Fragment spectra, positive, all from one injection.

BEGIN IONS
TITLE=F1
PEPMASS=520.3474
71.0730 4
86.0972 12 C5H12N+
104.1059 66 C5H14NO+
125.0001 10 C2H6O4P+
184.0732 100
185.0773 10
205.1655 5
249.1565 4
258.1078 5 C8H21NO6P+
352.1996 4
431.2490 9 C22H40O6P+
449.2591 4
473.2903 5
491.3112 5 C25H48O7P+
502.3338 5
517.3743 4
END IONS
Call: Ion C26H51NO7P+, likely [M+H]+ of C26H50NO7P; structure open. Estimated probability 0.95. It comes off at 6.3 min.

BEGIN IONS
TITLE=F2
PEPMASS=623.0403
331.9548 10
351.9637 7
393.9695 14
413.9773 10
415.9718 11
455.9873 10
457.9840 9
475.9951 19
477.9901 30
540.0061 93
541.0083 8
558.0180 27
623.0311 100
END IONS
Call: Reads as inorganic or metal-containing ion. A better scan would help confirm this. Estimated probability 0.75. It comes off at 6.4 min.

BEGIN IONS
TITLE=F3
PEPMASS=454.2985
79.0533 6 C6H7+
81.0691 7 C6H9+
83.0859 5 C6H11+
84.9627 5
95.0865 16 C7H11+
98.9803 5
105.0674 4 C8H9+
107.0845 7 C8H11+
109.1011 13 C8H13+
119.0844 5 C9H11+
121.0994 5 C9H13+
135.1197 6
157.0991 5 C12H13+
159.1173 4 C12H15+
161.1317 10 C12H17+
163.1459 6 C12H19+
173.1316 5 C13H17+
175.1482 6 C13H19+
177.1230 5
187.1462 6 C14H19+
191.1780 6 C14H23+
201.1633 5 C15H21+
257.2448 6 C16H33O2+
282.2773 26 C18H36NO+
283.2805 6
313.2735 100 C19H37O3+
314.2771 31
315.2804 4
439.3610 4
END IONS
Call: A weak lead: LPE 16:0, C21H44NO7P, [M+H]+. A better scan would help confirm this. Estimated probability 0.66. It comes off at 6.4 min.

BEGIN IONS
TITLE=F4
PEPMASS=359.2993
67.0536 11 C5H7+
79.0537 21 C6H7+
81.0692 59 C6H9+
83.0861 12 C6H11+
91.0536 9 C7H7+
93.0693 59 C7H9+
95.0852 84 C7H11+
105.0692 24 C8H9+
107.0853 85 C8H11+
109.1011 56 C8H13+
119.0849 20 C9H11+
121.1009 100 C9H13+
122.1045 7
123.1149 15 C9H15+
131.0843 8 C10H11+
133.1009 33 C10H13+
135.0800 11 C9H11O+
135.1163 89 C10H15+
136.1178 8
145.0999 14 C11H13+
147.1159 12 C11H15+
149.0964 9 C10H13O+
149.1318 62 C11H17+
159.1166 12 C12H15+
161.1320 19 C12H17+
163.1102 12 C11H15O+
163.1471 30 C12H19+
177.1268 15 C12H17O+
177.1649 10 C13H21+
189.1637 12 C14H21+
195.1378 8 C12H19O2+
201.1640 8 C15H21+
203.1779 8 C15H23+
263.2018 8 C17H27O2+
323.2695 10 C24H35+
359.2947 8 C24H39O2+ precursor
END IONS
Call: Tentatively Lithocholic acid, CC(CCC(=O)O)C1CCC2C3CCC4CC(O)CCC4(C)C3CCC12C (C24H40O3, [M+H-H2O]+). Estimated probability 0.60. It comes off at 6.8 min.
Structure candidates for C24H40O3 [M+H-H2O]+, most likely first: Lithocholic acid, CC(CCC(=O)O)C1CCC2C3CCC4CC(O)CCC4(C)C3CCC12C 0.60; CC(CCC(=O)O)C1CCC2C3CCC4CCCC(O)C4(C)C3CCC12C 0.04; 7alpha-Hydroxy-5beta-cholan-24-oic Acid, CC(CCC(=O)O)C1CCC2C3C(O)CC4CCCCC4(C)C3CCC12C 0.03; other 0.33

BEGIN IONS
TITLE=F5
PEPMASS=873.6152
385.3416 4
397.2371 7
399.4216 4
400.2864 4
415.2523 31
416.2583 4
433.2621 46 C31H33N2+
434.2674 13
451.2745 76
452.2728 23 C28H38NO4+
469.2811 19
470.2853 4
479.2645 3
487.2980 4
492.2895 3
708.9740 3
773.5389 11
774.5420 7 C45H76NO9+
791.5518 48 C48H75N2O7+
791.7975 5
792.5531 37 C45H78NO10+
793.5563 15
794.5895 5 C49H80NO7+
809.4865 5
809.5615 100
810.5621 46
811.5715 21
812.5752 4
813.5477 4 C48H77O10+
827.5756 68 C48H79N2O9+
828.5755 32
829.5813 11
845.5760 8 C48H81N2O10+
846.6144 6 C49H84NO10+
871.4882 4
873.6187 4 C50H85N2O10+ precursor
END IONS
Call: Best ion formula, uncertain: C50H85N2O10+. This ion alone may not settle the call. Estimated probability 0.56. It comes off at 6.8 min.

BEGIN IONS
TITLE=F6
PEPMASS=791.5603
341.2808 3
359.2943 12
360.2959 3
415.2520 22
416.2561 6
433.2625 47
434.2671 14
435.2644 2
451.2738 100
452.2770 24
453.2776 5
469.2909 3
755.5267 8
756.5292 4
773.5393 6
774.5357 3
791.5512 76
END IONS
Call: Composition C48H80KO6+; not identified further. This ion alone may not settle the call. It comes off at 7.0 min.

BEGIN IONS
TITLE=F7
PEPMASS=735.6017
95.0861 3
109.1006 6 C8H13+
121.1022 4 C9H13+
135.1153 5 C10H15+
137.1320 10 C10H17+
149.1314 12 C11H17+
151.1104 4
163.1482 5 C12H19+
177.1272 4
177.1630 10 C13H21+
181.1198 3
189.1634 4
191.1776 6 C14H23+
195.1377 12 C12H19O2+
203.1777 3
205.1593 7 C14H21O+
205.1953 5 C15H25+
209.1550 12
219.2134 4
223.1727 5
237.1867 6
245.1904 3
245.2216 5
249.1871 13
250.1903 4
263.2017 8 C17H27O2+
264.2053 3
323.2750 20 C24H35+
324.2750 4
341.2834 21 C24H37O+
342.2899 5
353.1961 6
357.2733 3
359.2947 100 C24H39O2+
360.2976 37
361.2959 6 C20H41O5+
END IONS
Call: Tentatively CC(CCC(=O)OC1CCC2(C)C(CCC3C2CCC2(C)C(C(C)CCC(=O)O)CCC32)C1)C1CCC2C3CCC4CC(O)CCC4(C)C3CCC12C or a related isomer (C48H78O5, [M+H]+). Estimated probability 0.51. It comes off at 7.0 min.
Structure candidates for C48H78O5 [M+H]+, most likely first: CC(CCC(=O)OC1CCC2(C)C(CCC3C2CCC2(C)C(C(C)CCC(=O)O)CCC32)C1)C1CCC2C3CCC4CC(O)CCC4(C)C3CCC12C 0.25; CC(CCC(=O)OC(=O)CCC(C)C1CCC2C3CCC4CC(O)CCC4(C)C3CCC12C)C1CCC2C3CCC4CC(O)CCC4(C)C3CCC12C 0.04; other 0.71

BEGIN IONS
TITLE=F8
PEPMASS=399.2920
81.0700 11 C6H9+
85.0651 13 C5H9O+
95.0854 32 C7H11+
107.0863 18 C8H11+
109.0986 14
121.1005 29 C9H13+
123.1168 17 C9H15+
133.1018 12 C10H13+
135.1169 43 C10H15+
137.1304 9
147.1162 15 C11H15+
149.1312 47
151.1111 9 C10H15O+
161.1327 12 C12H17+
163.1489 42 C12H19+
177.1636 18 C13H21+
181.1205 13
187.1452 13
191.1768 9
195.1373 20 C12H19O2+
203.1786 17 C15H23+
209.1536 17 C13H21O2+
213.1631 20 C16H21+
227.1815 11
229.1929 11
231.2114 11 C17H27+
235.1670 14
249.1858 18 C16H25O2+
263.1984 18
323.2720 93
324.2745 15
341.2837 28
342.2782 9
359.2949 100 C24H39O2+
360.2981 26
399.2875 16 C24H40NaO3+ precursor
END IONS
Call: Likely Lithocholic acid, CC(CCC(=O)O)C1CCC2C3CCC4CC(O)CCC4(C)C3CCC12C or a close isomer (C24H40O3, [M+Na]+). Estimated probability 0.89. It comes off at 7.0 min.
Structure candidates for C24H40O3 [M+Na]+, most likely first: Lithocholic acid, CC(CCC(=O)O)C1CCC2C3CCC4CC(O)CCC4(C)C3CCC12C 0.50; CC(CCC(=O)O)C1CCC2C3CCC4CCCCC4(C)C3C(O)CC12C 0.10; 7alpha-Hydroxy-5beta-cholan-24-oic Acid, CC(CCC(=O)O)C1CCC2C3C(O)CC4CCCCC4(C)C3CCC12C 0.09; CC(CCC(=O)O)C1CCC2C3CC(O)C4CCCCC4(C)C3CCC12C 0.04; CC(CCC(=O)O)C1CCC2C3CCC4CC(O)CCC4C3CCCC12C 0.04; other 0.23

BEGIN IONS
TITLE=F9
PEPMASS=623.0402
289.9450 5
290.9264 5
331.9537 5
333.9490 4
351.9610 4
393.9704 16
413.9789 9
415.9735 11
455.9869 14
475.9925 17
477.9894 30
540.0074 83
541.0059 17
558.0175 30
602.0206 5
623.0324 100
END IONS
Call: Reads as inorganic or metal-containing ion. A better scan would help confirm this. Estimated probability 0.76. It comes off at 7.0 min.

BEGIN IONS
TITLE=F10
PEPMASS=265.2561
53.0381 6 C4H5+
55.0563 7
65.0375 9 C5H5+
67.0536 45 C5H7+
69.0691 52 C5H9+
71.9528 8
77.0382 6 C6H5+
79.0533 86 C6H7+
80.0574 6
81.0685 100 C6H9+
83.0486 7 C5H7O+
83.0843 33 C6H11+
91.0539 21 C7H7+
93.0698 71 C7H9+
94.0716 21
95.0847 74 C7H11+
97.0656 29 C6H9O+
97.1002 11 C7H13+
105.0461 9
105.0695 10 C8H9+
107.0853 57 C8H11+
109.1006 78 C8H13+
121.1006 40 C9H13+
122.1036 10
125.0941 6 C8H13O+
133.0355 6
135.1156 30 C10H15+
137.1328 6 C10H17+
139.1105 7 C9H15O+
241.1067 7
247.2444 6
259.1179 6
END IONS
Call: Best ion formula, uncertain: C18H33O+. This ion alone may not settle the call. Estimated probability 0.62. It comes off at 7.2 min.

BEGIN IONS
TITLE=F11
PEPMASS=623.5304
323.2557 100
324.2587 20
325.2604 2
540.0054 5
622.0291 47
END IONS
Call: Best ion formula, uncertain: C36H72NaO6+. A better scan would help confirm this. Estimated probability 0.85. It comes off at 7.2 min.

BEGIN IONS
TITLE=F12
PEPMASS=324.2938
56.9681 3
62.0599 21
66.0435 4
67.0543 51 C5H7+
68.0571 8
69.0693 24 C5H9+
79.0535 23 C6H7+
81.0699 100 C6H9+
82.0718 4
83.0498 5 C5H7O+
83.0834 7 C6H11+
85.0508 3
91.0537 32 C7H7+
93.0702 24 C7H9+
95.0854 69 C7H11+
96.0895 10
97.0640 4 C6H9O+
97.0997 3
98.0589 6
99.0454 3
105.0690 12 C8H9+
107.0842 11 C8H11+
109.0995 16 C8H13+
119.0851 14 C9H11+
121.1009 7 C9H13+
123.1166 13 C9H15+
133.1004 19 C10H13+
135.1154 8 C10H15+
136.9224 4
147.1145 5 C11H15+
161.1392 4
163.1500 7
168.9912 4
175.1487 6 C13H19+
306.2824 22
END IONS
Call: Best ion formula, uncertain: C20H38NO2+. A better scan would help confirm this. Estimated probability 0.82. It comes off at 7.2 min.

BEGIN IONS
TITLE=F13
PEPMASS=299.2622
65.0378 4 C5H5+
67.0541 32 C5H7+
69.0701 11 C5H9+
71.0854 21 C5H11+
79.0538 41 C6H7+
80.0554 6
81.0697 100 C6H9+
82.0735 8
83.0844 5 C6H11+
85.0643 5 C5H9O+
91.0523 13 C7H7+
93.0696 18 C7H9+
95.0856 46 C7H11+
96.0875 6
97.1003 6 C7H13+
105.0672 5
107.0854 10 C8H11+
109.0998 20 C8H13+
119.0844 9 C9H11+
123.0827 5
123.1159 21 C9H15+
133.0985 6
141.1263 24 C9H17O+
147.1202 6
149.1308 6 C11H17+
END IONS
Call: A weak lead: FA 18:1;O, C18H34O3, [M+H]+. Estimated probability 0.55. It comes off at 7.4 min.

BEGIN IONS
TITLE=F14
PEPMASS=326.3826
79.0527 2
179.9248 1
184.2050 6 C12H26N+
186.2211 37 C12H28N+
187.2237 8
195.0398 1
278.9513 1
326.3781 100 C22H48N+ precursor
END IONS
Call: Tentatively Didecyl-dimethylammonium, CCCCCCCCCC[N+](C)(C)CCCCCCCCCC or a related isomer (C22H48N, [M]+). Likely class: Organonitrogen compounds. A better scan would help confirm this. Estimated probability 0.55. It comes off at 7.4 min.
Structure candidates for C22H48N [M]+, most likely first: Didecyl-dimethylammonium, CCCCCCCCCC[N+](C)(C)CCCCCCCCCC 0.44; other 0.56

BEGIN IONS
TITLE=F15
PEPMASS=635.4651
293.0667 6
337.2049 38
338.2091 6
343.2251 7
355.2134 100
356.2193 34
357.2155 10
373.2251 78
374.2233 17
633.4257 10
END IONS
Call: Best ion formula, uncertain: C36H68KO6+. This ion alone may not settle the call. It comes off at 7.4 min.

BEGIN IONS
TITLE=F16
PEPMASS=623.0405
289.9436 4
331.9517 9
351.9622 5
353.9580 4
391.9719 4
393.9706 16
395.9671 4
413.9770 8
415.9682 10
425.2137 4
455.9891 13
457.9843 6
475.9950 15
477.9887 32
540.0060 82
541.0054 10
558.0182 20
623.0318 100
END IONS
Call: Reads as inorganic or metal-containing ion. A better scan would help confirm this. Estimated probability 0.77. It comes off at 7.5 min.

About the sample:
Species: Homo sapiens
Instrument: maXis
Preparation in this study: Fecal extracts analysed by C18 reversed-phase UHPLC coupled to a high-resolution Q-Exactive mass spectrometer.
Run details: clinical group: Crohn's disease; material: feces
Title: IBD Severity Part 2 Human Samples
